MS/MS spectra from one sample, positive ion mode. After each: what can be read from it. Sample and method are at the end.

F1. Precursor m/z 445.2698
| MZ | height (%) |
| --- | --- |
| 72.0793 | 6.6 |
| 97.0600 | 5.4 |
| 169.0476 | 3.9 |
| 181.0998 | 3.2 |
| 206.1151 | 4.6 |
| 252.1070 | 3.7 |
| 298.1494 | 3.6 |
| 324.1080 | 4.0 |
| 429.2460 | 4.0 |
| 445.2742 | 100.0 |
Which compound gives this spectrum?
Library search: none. No confident formula. Fragments with one fitting formula: 72.0793 C4H10N+. Retention time: 1.8 min.

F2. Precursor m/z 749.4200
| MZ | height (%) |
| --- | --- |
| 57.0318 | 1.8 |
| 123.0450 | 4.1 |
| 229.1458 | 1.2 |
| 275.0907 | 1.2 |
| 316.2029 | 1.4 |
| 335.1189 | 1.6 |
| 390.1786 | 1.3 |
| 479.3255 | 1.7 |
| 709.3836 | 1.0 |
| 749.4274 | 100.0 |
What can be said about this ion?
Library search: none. No confident formula. Fragments with one fitting formula: 57.0318 C3H5O+. Retention time: 3.7 min.

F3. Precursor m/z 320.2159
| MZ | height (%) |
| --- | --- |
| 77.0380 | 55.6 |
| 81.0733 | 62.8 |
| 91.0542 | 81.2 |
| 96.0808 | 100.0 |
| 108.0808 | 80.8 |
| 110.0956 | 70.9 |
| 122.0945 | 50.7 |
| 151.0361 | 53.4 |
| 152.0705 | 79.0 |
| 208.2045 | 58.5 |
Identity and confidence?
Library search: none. No confident formula. Fragments with one fitting formula: 108.0808 C7H10N+, 96.0808 C6H10N+, 91.0542 C7H7+. Often a marker: 91.0542 (benzyl or tropylium); isomers are possible. Retention time: 1.9 min.

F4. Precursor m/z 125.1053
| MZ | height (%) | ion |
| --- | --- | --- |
| 54.0318 | 8.2 |  |
| 55.0393 | 20.3 |  |
| 56.0491 | 38.6 | C3H6N+ |
| 57.0501 | 9.1 |  |
| 75.0245 | 8.3 |  |
| 82.0537 | 32.1 |  |
| 83.0605 | 18.6 | C4H7N2+ |
| 95.0589 | 14.1 | C5H7N2+ |
| 95.0665 | 13.4 |  |
| 109.0749 | 100.0 | C6H9N2+ |
Identity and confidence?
Tentative composition C7H13N2+. Retention time: 0.5 min.

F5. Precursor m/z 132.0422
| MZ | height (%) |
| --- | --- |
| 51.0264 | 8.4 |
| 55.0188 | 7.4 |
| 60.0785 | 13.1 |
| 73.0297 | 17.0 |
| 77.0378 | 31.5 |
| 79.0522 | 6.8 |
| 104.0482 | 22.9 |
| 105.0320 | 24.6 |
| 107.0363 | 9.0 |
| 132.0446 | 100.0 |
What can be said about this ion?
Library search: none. No confident formula. Neutral losses: HCN to 105.0320, CO to 104.0482. Fragments with one fitting formula: 73.0297 C3H5O2+, 55.0188 C3H3O+. Retention time: 2.2 min.

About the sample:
Organism or sample type: Antarctic bacteria
Instrument: Agilent QTOF
Run details: treatment: sodium nitroprusside (SNP)
Study: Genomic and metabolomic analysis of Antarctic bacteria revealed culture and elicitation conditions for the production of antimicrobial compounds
Keywords: Metabolome, Antarctic, Bacteria
Accession: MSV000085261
